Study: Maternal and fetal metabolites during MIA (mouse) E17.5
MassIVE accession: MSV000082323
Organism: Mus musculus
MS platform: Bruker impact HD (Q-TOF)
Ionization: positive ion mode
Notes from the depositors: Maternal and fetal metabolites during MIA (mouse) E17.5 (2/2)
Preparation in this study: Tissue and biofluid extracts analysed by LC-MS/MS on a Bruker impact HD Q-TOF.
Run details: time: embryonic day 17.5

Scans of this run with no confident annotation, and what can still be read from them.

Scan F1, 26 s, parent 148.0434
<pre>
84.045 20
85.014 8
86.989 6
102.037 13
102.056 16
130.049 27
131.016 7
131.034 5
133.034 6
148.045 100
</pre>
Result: Neutral losses: NH3 to 131.016, CH2O2 to 102.037.

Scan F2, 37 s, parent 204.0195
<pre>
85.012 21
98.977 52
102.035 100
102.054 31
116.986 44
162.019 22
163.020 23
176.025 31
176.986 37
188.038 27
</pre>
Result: Neutral losses: CO to 176.025.

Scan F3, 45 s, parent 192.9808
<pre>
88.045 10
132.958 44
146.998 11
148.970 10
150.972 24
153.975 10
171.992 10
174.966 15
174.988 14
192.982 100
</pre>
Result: Not annotated.

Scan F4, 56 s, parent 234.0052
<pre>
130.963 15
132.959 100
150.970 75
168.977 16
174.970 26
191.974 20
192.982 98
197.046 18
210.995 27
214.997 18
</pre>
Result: Candidate ion formulas, none certain: C7H8NO6S+ (score 0.27, explains 52%).

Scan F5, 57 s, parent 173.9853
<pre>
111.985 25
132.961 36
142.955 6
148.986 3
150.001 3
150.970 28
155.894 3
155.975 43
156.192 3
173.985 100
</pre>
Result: Reads as inorganic or metal-containing ion. (p = 0.80)

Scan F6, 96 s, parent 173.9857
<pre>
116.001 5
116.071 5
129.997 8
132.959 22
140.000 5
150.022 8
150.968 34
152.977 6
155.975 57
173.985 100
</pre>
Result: Reads as inorganic or metal-containing ion. (p = 0.80)

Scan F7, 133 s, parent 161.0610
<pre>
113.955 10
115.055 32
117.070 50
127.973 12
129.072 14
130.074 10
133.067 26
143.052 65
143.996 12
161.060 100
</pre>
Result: Neutral losses: H2O to 143.052, CO to 133.067, CO2 to 117.070, CH2O2 to 115.055.

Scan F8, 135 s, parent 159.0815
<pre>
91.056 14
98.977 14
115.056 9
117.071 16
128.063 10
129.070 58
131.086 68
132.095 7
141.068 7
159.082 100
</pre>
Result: Candidate ion formulas, none certain: C11H11O+ (score 0.88, explains 42%). If right, neutral C11H10O, [M+H]+. Assuming C11H11O+: assigned ions: 131.086 C10H11+, 129.070 C10H9+. Neutral losses: CO to 131.086, CH2O to 129.070, C2H2O to 117.071.

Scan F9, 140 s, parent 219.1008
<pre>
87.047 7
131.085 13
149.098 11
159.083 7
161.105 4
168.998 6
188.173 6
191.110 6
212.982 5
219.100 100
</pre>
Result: Ion formula C11H16NaO3+; adduct and structure open. Another ion of the same compound would help confirm this.

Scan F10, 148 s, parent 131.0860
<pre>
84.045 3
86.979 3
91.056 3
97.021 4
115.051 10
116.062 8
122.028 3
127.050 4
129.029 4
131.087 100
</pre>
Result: Not annotated.

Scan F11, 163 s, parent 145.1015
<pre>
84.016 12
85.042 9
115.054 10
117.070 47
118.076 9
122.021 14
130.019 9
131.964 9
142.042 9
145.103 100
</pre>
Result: Best ion formula, uncertain: C11H13+.

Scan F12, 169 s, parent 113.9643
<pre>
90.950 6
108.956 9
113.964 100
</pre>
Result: Reads as inorganic or metal-containing ion. (p = 0.80)

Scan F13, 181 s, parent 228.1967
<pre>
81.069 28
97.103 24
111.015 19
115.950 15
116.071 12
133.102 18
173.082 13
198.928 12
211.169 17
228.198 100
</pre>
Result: Ion C13H26NO2+, likely [M+H]+ of C13H25NO2; structure open.

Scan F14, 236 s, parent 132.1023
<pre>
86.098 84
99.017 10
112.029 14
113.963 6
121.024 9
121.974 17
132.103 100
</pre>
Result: Best ion formula, uncertain: C6H14NO2+. A better scan would help confirm this.

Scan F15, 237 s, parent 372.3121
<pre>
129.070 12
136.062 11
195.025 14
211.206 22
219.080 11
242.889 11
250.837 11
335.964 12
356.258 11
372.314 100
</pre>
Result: Ion formula C21H42NO4+; adduct and structure open. A better scan would help confirm this.

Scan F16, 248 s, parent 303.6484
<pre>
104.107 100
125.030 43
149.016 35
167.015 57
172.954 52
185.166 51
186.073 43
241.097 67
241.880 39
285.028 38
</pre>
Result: Unknown.

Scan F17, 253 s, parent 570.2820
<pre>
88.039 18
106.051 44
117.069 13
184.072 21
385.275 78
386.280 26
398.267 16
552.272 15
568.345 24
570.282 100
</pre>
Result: Likely the lipid LPS 22:6 (C28H44NO9P, [M+H]+). (p = 0.85).
Peak assignments: 88.039 C3H6NO2+ | 106.051 C3H8NO3+ | 117.069 C9H9+ | 552.272 C28H43NO8P+ (H2O lost) | 570.282 precursor

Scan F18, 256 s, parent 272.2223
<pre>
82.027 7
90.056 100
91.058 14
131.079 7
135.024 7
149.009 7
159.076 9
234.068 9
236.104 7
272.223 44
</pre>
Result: Ion C15H30NO3+, likely [M+H]+ of C15H29NO3; structure open. Likely class: Carboxylic acids and derivatives. (p = 0.88).
Peak assignments: 90.056 C3H8NO2+ (C12H22O lost) | 272.223 precursor
Structure candidates for C15H29NO3 [M+H]+, most likely first: N-Dodecanoyl-N-methylglycine, CCCCCCCCCCCC(=O)N(C)CC(=O)O (22%) | 2-(dodecanoylamino)propanoic acid, CCCCCCCCCCCC(=O)NC(C)C(=O)O (3%) | other (75%)

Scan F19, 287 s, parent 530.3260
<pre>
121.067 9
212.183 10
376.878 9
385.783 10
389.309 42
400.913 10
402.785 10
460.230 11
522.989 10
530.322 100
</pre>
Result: Best ion formula, uncertain: C27H49NO7P+. A better scan would help confirm this.

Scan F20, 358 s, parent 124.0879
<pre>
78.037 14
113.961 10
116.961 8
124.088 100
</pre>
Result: Best ion formula, uncertain: C6H10N3+. A better scan would help confirm this.

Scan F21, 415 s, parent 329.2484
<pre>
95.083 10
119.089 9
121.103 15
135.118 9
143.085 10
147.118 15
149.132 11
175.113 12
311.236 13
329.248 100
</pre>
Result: Ion formula C22H33O2+; adduct and structure open.

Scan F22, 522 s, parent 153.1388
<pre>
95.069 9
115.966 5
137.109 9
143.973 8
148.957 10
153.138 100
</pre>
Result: Best ion formula, uncertain: C9H17N2+.

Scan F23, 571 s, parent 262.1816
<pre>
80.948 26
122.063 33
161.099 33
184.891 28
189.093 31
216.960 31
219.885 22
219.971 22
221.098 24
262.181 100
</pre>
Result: Best ion formula, uncertain: C16H24NO2+. A better scan would help confirm this.

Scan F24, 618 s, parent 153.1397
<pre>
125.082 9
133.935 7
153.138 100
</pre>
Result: Best ion formula, uncertain: C9H17N2+. A better scan would help confirm this.

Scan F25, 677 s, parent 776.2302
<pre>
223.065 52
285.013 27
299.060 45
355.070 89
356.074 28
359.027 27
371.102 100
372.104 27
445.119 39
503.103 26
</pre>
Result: Reads as siloxane background ion. A better scan would help confirm this. (p = 0.93)

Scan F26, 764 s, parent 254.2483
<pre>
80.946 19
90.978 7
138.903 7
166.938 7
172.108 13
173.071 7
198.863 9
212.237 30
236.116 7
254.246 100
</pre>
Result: Best ion formula, uncertain: C16H32NO+.

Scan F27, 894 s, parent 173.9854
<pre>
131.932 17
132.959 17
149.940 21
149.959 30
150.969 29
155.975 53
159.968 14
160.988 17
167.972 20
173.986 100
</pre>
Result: Reads as inorganic or metal-containing ion. (p = 0.80)

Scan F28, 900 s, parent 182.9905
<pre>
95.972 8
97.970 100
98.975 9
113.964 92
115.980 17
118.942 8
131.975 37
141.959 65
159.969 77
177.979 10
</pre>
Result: Reads as inorganic or metal-containing ion. (p = 0.80)

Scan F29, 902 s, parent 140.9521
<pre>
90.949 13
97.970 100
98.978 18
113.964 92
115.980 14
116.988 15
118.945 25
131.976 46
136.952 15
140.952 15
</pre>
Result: Reads as inorganic or metal-containing ion. (p = 0.80)
